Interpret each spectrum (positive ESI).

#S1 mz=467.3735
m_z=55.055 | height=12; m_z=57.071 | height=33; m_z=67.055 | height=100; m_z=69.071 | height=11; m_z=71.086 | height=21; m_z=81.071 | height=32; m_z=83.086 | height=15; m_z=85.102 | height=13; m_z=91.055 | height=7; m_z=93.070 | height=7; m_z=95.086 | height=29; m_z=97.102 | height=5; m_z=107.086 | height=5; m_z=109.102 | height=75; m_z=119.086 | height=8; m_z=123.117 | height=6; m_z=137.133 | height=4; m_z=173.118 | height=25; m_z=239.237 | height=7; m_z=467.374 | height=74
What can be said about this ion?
Ion formula probably C28H51O5+. Collision energy 27.5.
Peak formulas, by exact mass: m/z 55.055 C4H7+; m/z 57.071 C4H9+; m/z 67.055 C5H7+; m/z 69.071 C5H9+; m/z 71.086 C5H11+; m/z 81.071 C6H9+; m/z 83.086 C6H11+; m/z 85.102 C6H13+; m/z 91.055 C7H7+; m/z 93.070 C7H9+; m/z 95.086 C7H11+; m/z 97.102 C7H13+; m/z 107.086 C8H11+; m/z 109.102 C8H13+; m/z 119.086 C9H11+; m/z 123.117 C9H15+; m/z 137.133 C10H17+; m/z 173.118 C9H17O3+; m/z 467.374 C28H51O5+ (precursor)

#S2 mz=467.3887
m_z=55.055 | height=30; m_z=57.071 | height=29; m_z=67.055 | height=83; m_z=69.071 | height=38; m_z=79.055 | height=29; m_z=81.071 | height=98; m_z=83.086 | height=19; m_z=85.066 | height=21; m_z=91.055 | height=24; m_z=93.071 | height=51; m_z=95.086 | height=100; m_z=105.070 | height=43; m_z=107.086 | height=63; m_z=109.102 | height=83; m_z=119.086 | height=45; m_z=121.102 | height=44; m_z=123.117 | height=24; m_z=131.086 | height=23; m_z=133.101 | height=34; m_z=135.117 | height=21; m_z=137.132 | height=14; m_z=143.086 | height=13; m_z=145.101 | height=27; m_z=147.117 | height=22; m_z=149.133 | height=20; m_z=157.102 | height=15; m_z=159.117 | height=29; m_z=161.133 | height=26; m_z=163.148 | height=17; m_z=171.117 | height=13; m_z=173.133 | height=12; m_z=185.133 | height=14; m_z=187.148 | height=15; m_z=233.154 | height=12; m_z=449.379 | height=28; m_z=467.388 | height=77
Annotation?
Ion C32H51O2+, likely [M+H]+ of C32H50O2; structure open. Class: Prenol lipids. Collision energy 27.5.
Peak formulas, by exact mass: m/z 55.055 C4H7+; m/z 57.071 C4H9+; m/z 67.055 C5H7+; m/z 69.071 C5H9+; m/z 79.055 C6H7+; m/z 81.071 C6H9+; m/z 83.086 C6H11+; m/z 85.066 C5H9O+; m/z 91.055 C7H7+; m/z 93.071 C7H9+; m/z 95.086 C7H11+; m/z 105.070 C8H9+; m/z 107.086 C8H11+; m/z 109.102 C8H13+; m/z 119.086 C9H11+; m/z 121.102 C9H13+; m/z 123.117 C9H15+; m/z 131.086 C10H11+; m/z 133.101 C10H13+; m/z 135.117 C10H15+; m/z 137.132 C10H17+; m/z 143.086 C11H11+; m/z 145.101 C11H13+; m/z 147.117 C11H15+; m/z 149.133 C11H17+; m/z 157.102 C12H13+; m/z 159.117 C12H15+; m/z 161.133 C12H17+; m/z 163.148 C12H19+; m/z 171.117 C13H15+; m/z 173.133 C13H17+; m/z 185.133 C14H17+; m/z 187.148 C14H19+; m/z 233.154 C15H21O2+; m/z 449.379 C32H49O+; m/z 467.388 C32H51O2+ (precursor)

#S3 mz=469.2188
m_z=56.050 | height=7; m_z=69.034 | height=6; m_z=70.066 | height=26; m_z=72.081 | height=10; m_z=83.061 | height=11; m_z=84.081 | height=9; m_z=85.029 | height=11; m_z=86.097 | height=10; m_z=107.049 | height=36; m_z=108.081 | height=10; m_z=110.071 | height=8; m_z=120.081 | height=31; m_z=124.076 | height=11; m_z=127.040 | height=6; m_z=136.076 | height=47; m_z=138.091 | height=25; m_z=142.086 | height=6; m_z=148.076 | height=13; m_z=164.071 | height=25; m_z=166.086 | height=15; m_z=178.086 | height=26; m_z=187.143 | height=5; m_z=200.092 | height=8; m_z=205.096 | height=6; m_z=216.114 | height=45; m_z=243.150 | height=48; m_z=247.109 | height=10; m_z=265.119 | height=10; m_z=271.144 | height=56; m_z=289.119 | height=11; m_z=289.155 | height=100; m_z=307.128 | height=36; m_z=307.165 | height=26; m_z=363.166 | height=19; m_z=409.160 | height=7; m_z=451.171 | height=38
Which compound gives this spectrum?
Low-mass fragments fit 142.086 C7H12NO2+, 138.091 C8H12NO+, 136.076 C8H10NO+, 127.040 C6H7O3+, 124.076 C7H10NO+, 120.081 C8H10N+, 110.071 C5H8N3+, 108.081 C7H10N+, 107.049 C7H7O+, 86.097 C5H12N+, 85.029 C4H5O2+, 84.081 C5H10N+, 83.061 C4H7N2+, 72.081 C4H10N+, 69.034 C4H5O+. Often a marker: 136.076 (tyrosine immonium), 120.081 (phenylalanine immonium); isomers are possible. Collision energy 27.5.

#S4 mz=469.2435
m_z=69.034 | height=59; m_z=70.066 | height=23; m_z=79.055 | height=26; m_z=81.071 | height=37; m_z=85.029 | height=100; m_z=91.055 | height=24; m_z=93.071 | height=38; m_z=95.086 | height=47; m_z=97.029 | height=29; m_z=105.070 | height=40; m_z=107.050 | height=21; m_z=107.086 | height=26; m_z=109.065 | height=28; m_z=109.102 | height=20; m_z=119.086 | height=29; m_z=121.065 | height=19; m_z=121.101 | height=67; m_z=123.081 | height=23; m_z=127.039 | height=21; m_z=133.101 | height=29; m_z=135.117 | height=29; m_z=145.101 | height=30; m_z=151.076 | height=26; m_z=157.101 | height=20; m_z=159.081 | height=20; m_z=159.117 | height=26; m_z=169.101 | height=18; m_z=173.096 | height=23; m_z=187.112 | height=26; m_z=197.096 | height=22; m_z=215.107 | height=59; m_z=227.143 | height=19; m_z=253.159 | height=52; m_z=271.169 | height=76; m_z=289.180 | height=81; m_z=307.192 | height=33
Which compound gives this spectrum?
Losses from the precursor: C6H10O5 to 307.192, C6H12O6 to 289.180. Low-mass fragments fit 169.101 C13H13+, 159.117 C12H15+, 157.101 C12H13+, 133.101 C10H13+, 127.039 C6H7O3+, 123.081 C8H11O+, 121.101 C9H13+, 121.065 C8H9O+, 119.086 C9H11+, 109.102 C8H13+, 109.065 C7H9O+, 107.086 C8H11+, 107.050 C7H7O+, 105.070 C8H9+, 97.029 C5H5O2+, 95.086 C7H11+, 93.071 C7H9+, 91.055 C7H7+, 85.029 C4H5O2+. Often a marker: 91.055 (benzyl or tropylium); isomers are possible. Collision energy 27.5.

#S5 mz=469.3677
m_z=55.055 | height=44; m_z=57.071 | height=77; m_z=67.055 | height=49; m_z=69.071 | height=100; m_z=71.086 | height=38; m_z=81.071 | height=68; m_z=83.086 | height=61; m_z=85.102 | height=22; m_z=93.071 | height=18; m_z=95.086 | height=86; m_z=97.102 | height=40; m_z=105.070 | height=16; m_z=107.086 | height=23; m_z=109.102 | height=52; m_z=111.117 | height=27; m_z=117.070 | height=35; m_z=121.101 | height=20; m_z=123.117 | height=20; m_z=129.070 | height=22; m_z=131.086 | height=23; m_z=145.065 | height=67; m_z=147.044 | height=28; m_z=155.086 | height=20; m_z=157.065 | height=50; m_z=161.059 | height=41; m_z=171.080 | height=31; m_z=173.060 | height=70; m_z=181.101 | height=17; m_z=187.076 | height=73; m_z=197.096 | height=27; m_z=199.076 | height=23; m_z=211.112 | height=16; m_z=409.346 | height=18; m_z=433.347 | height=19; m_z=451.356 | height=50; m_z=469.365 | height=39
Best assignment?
Ion C31H49O3+, likely [M+H]+ of C31H48O3; structure open. Class: Prenol lipids. Collision energy 27.5.
Peak formulas, by exact mass: m/z 55.055 C4H7+; m/z 57.071 C4H9+; m/z 67.055 C5H7+; m/z 69.071 C5H9+; m/z 71.086 C5H11+; m/z 81.071 C6H9+; m/z 83.086 C6H11+; m/z 85.102 C6H13+; m/z 93.071 C7H9+; m/z 95.086 C7H11+; m/z 97.102 C7H13+; m/z 105.070 C8H9+; m/z 107.086 C8H11+; m/z 109.102 C8H13+; m/z 111.117 C8H15+; m/z 117.070 C9H9+; m/z 121.101 C9H13+; m/z 123.117 C9H15+; m/z 129.070 C10H9+; m/z 131.086 C10H11+; m/z 145.065 C10H9O+; m/z 147.044 C9H7O2+; m/z 155.086 C12H11+; m/z 157.065 C11H9O+; m/z 161.059 C10H9O2+; m/z 171.080 C12H11O+; m/z 173.060 C11H9O2+; m/z 181.101 C14H13+; m/z 187.076 C12H11O2+; m/z 197.096 C14H13O+; m/z 199.076 C13H11O2+; m/z 211.112 C15H15O+; m/z 433.347 C31H45O+; m/z 469.365 C31H49O3+ (precursor)
Structure candidates for C31H48O3 [M+H]+, most likely first: 3-hydroxy-2-methyl-3-phytyl-2,3-dihydro-1,4-naphthoquinone, CC(=CCC1(O)C(=O)c2ccccc2C(=O)C1C)CCCC(C)CCCC(C)CCCC(C)C (6%); 2-Hydroxy-vitamin K, CC(=CCC1C(=O)c2ccccc2C(=O)C1(C)O)CCCC(C)CCCC(C)CCCC(C)C (5%); other (89%)

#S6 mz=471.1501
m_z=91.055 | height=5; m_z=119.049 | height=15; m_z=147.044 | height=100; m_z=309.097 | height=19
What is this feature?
The ion is C21H27O12+. Collision energy 27.5.
Peak formulas, by exact mass: m/z 91.055 C7H7+; m/z 119.049 C8H7O+; m/z 147.044 C9H7O2+
Structure candidates for C21H28O13 [M+H-H2O]+, most likely first: O=C(C=Cc1ccc(O)cc1)OCC1OC(O)C(OC2OC(CO)C(O)C(O)C2O)C(O)C1O (13%); O=C(C=Cc1ccc(O)cc1)OC1C(CO)OC(O)C(O)C1OC1OC(CO)C(O)C(O)C1O (7%); O=C(C=Cc1ccc(O)cc1)OC1C(CO)OC(CO)(OC2OC(CO)C(O)C(O)C2O)C1O (in silico) (5%); other (75%)

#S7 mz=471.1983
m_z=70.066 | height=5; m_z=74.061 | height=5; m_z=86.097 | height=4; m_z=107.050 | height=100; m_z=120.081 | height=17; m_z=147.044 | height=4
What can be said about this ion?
Low-mass fragments fit 120.081 C8H10N+, 107.050 C7H7O+. Often a marker: 120.081 (phenylalanine immonium); isomers are possible. Candidate ion formulas, none certain: C22H35N2O5S2+ (score 0.08, explains 76%). Collision energy 27.5.

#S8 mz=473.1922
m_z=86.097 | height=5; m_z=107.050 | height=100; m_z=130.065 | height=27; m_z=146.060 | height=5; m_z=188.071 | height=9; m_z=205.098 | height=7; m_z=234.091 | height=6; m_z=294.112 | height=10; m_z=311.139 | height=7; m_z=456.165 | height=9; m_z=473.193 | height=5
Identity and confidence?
Ion formula probably C24H29N2O8+. Collision energy 27.5.
Peak formulas, by exact mass: m/z 86.097 C5H12N+; m/z 107.050 C7H7O+; m/z 130.065 C9H8N+; m/z 146.060 C9H8NO+; m/z 188.071 C11H10NO2+; m/z 205.098 C11H13N2O2+; m/z 234.091 C16H12NO+; m/z 456.165 C24H26NO8+; m/z 473.193 C24H29N2O8+ (precursor)

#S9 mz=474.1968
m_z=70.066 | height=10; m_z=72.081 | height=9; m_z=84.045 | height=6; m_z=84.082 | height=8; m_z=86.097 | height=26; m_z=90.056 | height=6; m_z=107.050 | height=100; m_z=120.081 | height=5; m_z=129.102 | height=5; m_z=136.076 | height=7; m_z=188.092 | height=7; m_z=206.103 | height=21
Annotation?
Ion formula probably C21H32NO11+. Collision energy 27.5.
Peak formulas, by exact mass: m/z 107.050 C7H7O+; m/z 188.092 C8H14NO4+; m/z 206.103 C8H16NO5+

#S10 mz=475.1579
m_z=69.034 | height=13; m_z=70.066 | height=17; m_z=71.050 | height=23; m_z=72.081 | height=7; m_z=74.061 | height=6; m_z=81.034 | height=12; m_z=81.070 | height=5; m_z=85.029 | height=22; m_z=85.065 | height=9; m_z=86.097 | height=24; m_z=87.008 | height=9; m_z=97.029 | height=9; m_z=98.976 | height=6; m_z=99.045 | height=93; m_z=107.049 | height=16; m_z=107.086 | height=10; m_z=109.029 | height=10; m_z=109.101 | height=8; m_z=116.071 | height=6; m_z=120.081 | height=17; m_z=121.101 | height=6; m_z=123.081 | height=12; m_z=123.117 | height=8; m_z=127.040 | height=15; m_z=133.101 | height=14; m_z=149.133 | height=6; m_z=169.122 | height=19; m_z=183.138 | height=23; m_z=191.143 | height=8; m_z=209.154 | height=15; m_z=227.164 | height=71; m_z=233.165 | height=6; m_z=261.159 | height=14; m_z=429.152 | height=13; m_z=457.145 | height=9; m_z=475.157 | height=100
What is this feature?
Losses from the precursor: CH2O2 to 429.152. Low-mass fragments fit 169.122 C10H17O2+, 149.133 C11H17+, 133.101 C10H13+, 127.040 C6H7O3+, 123.117 C9H15+, 123.081 C8H11O+, 121.101 C9H13+, 120.081 C8H10N+, 116.071 C5H10NO2+, 109.101 C8H13+, 109.029 C6H5O2+, 107.086 C8H11+, 107.049 C7H7O+, 99.045 C5H7O2+, 97.029 C5H5O2+, 87.008 C3H3O3+, 86.097 C5H12N+, 85.065 C5H9O+, 85.029 C4H5O2+, 81.070 C6H9+, 81.034 C5H5O+, 74.061 C3H8NO+, 72.081 C4H10N+, 71.050 C4H7O+. Often a marker: 120.081 (phenylalanine immonium), 86.097 (leucine or isoleucine immonium); isomers are possible. Collision energy 27.5.

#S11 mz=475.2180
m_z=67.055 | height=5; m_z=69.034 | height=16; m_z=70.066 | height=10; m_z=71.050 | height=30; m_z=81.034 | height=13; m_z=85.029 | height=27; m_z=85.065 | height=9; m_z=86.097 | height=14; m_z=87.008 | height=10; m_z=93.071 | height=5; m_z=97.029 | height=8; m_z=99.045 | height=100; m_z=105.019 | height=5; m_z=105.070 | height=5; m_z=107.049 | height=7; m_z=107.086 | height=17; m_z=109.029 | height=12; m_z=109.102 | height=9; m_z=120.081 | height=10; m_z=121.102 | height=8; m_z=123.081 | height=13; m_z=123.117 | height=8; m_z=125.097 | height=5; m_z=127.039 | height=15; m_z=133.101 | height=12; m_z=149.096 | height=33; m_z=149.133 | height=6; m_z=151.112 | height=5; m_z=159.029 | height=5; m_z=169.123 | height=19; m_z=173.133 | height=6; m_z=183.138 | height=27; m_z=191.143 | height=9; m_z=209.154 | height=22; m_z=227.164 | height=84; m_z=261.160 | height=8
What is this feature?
Low-mass fragments fit 173.133 C13H17+, 169.123 C10H17O2+, 159.029 C6H7O5+, 149.133 C11H17+, 149.096 C10H13O+, 133.101 C10H13+, 127.039 C6H7O3+, 125.097 C8H13O+, 123.117 C9H15+, 123.081 C8H11O+, 121.102 C9H13+, 120.081 C8H10N+, 109.102 C8H13+, 109.029 C6H5O2+, 107.086 C8H11+, 107.049 C7H7O+, 105.070 C8H9+, 105.019 C3H5O4+, 99.045 C5H7O2+, 97.029 C5H5O2+, 87.008 C3H3O3+, 86.097 C5H12N+, 85.065 C5H9O+, 85.029 C4H5O2+, 81.034 C5H5O+. Collision energy 27.5.

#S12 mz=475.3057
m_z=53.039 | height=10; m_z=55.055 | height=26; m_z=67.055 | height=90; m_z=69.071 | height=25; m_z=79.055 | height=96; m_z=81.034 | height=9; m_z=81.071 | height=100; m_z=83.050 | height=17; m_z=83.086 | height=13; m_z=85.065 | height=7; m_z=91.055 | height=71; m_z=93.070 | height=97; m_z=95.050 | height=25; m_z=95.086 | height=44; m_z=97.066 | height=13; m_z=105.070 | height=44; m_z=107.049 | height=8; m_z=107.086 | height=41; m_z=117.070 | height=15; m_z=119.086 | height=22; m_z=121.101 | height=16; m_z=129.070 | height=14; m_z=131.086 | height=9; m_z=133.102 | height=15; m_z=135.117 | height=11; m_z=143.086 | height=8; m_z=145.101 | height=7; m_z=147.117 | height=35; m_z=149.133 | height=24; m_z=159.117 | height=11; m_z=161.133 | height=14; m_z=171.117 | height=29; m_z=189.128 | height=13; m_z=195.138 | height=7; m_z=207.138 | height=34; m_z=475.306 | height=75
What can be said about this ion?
Ion formula probably C28H43O6+. Collision energy 27.5.
Peak formulas, by exact mass: m/z 53.039 C4H5+; m/z 55.055 C4H7+; m/z 67.055 C5H7+; m/z 69.071 C5H9+; m/z 79.055 C6H7+; m/z 81.034 C5H5O+; m/z 81.071 C6H9+; m/z 83.050 C5H7O+; m/z 83.086 C6H11+; m/z 85.065 C5H9O+; m/z 91.055 C7H7+; m/z 93.070 C7H9+; m/z 95.050 C6H7O+; m/z 95.086 C7H11+; m/z 97.066 C6H9O+; m/z 105.070 C8H9+; m/z 107.049 C7H7O+; m/z 107.086 C8H11+; m/z 117.070 C9H9+; m/z 119.086 C9H11+; m/z 121.101 C9H13+; m/z 129.070 C10H9+; m/z 131.086 C10H11+; m/z 133.102 C10H13+; m/z 135.117 C10H15+; m/z 143.086 C11H11+; m/z 145.101 C11H13+; m/z 147.117 C11H15+; m/z 149.133 C11H17+; m/z 159.117 C12H15+; m/z 161.133 C12H17+; m/z 171.117 C13H15+; m/z 189.128 C13H17O+; m/z 195.138 C12H19O2+; m/z 207.138 C13H19O2+; m/z 475.306 C28H43O6+ (precursor)

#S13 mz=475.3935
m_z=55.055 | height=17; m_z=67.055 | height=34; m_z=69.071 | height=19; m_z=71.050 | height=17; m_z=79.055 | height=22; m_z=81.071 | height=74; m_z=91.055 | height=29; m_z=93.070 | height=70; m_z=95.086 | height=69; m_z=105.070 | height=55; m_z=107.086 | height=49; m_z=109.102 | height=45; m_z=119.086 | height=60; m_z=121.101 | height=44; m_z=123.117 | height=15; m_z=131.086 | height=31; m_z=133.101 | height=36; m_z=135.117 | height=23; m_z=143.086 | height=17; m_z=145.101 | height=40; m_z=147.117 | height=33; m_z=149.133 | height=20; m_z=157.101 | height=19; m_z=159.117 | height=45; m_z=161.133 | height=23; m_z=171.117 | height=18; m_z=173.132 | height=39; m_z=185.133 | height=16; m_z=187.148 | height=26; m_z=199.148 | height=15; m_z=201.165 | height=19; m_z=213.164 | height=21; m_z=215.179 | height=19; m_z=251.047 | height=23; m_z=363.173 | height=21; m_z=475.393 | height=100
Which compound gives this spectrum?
Candidate ion formulas, none certain: C34H51O+ (score 0.77, explains 79%). Under C34H51O+: main product ions: 215.179 C16H23+, 213.164 C16H21+, 201.165 C15H21+, 199.148 C15H19+, 187.148 C14H19+, 185.133 C14H17+, 173.132 C13H17+, 171.117 C13H15+, 161.133 C12H17+, 159.117 C12H15+, 157.101 C12H13+, 149.133 C11H17+, 147.117 C11H15+, 145.101 C11H13+, 143.086 C11H11+, 135.117 C10H15+, 133.101 C10H13+, 131.086 C10H11+, 123.117 C9H15+, 121.101 C9H13+, 119.086 C9H11+, 109.102 C8H13+, 107.086 C8H11+, 105.070 C8H9+, 95.086 C7H11+, 93.070 C7H9+, 91.055 C7H7+, 81.071 C6H9+, 79.055 C6H7+, 71.050 C4H7O+, 69.071 C5H9+, 67.055 C5H7+, 55.055 C4H7+. Collision energy 27.5.

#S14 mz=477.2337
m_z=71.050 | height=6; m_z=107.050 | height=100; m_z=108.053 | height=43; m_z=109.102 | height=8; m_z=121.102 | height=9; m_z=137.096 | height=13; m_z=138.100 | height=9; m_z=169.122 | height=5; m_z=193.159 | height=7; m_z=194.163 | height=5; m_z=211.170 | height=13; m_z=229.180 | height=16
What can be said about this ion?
Low-mass fragments fit 137.096 C9H13O+, 121.102 C9H13+, 109.102 C8H13+, 107.050 C7H7O+. Collision energy 27.5.

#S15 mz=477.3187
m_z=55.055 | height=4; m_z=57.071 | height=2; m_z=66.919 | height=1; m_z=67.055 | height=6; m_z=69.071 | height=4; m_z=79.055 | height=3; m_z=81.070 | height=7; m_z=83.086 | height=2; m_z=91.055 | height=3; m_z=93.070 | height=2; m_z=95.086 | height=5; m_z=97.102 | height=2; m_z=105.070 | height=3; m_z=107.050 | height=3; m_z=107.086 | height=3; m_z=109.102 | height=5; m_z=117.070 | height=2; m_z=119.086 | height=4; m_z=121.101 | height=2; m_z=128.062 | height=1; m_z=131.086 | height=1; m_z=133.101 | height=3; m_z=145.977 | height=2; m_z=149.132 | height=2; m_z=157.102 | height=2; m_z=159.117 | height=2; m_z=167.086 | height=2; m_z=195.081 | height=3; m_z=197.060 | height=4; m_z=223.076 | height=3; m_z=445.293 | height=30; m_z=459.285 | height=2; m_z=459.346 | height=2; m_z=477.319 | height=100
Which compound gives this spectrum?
Ion formula probably C26H46NaO6+. Collision energy 27.5.
Peak formulas, by exact mass: m/z 55.055 C4H7+; m/z 57.071 C4H9+; m/z 67.055 C5H7+; m/z 69.071 C5H9+; m/z 79.055 C6H7+; m/z 81.070 C6H9+; m/z 83.086 C6H11+; m/z 91.055 C7H7+; m/z 93.070 C7H9+; m/z 95.086 C7H11+; m/z 97.102 C7H13+; m/z 105.070 C8H9+; m/z 107.050 C7H7O+; m/z 107.086 C8H11+; m/z 109.102 C8H13+; m/z 117.070 C9H9+; m/z 119.086 C9H11+; m/z 121.101 C9H13+; m/z 131.086 C10H11+; m/z 133.101 C10H13+; m/z 157.102 C12H13+; m/z 159.117 C12H15+; m/z 167.086 C13H11+; m/z 195.081 C14H11O+; m/z 445.293 C25H42NaO5+; m/z 477.319 C26H46NaO6+ (precursor)

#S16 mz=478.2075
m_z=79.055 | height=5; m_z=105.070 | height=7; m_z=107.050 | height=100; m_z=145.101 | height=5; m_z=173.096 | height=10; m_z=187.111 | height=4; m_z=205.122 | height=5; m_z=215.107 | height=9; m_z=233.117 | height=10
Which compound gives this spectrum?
Candidate ion formulas, none certain: C24H32NO9+ (score 0.81, explains 85%). Under C24H32NO9+: main product ions: 233.117 C14H17O3+, 215.107 C14H15O2+, 205.122 C13H17O2+, 187.111 C13H15O+, 173.096 C12H13O+, 145.101 C11H13+, 107.050 C7H7O+, 105.070 C8H9+, 79.055 C6H7+. Collision energy 27.5.

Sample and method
Species named by the depositors: Bletilla striata
Acquired on: Q Exactive
Data set: Reference metabolome of Bletilla striata, several tissues, redundant spectra removed
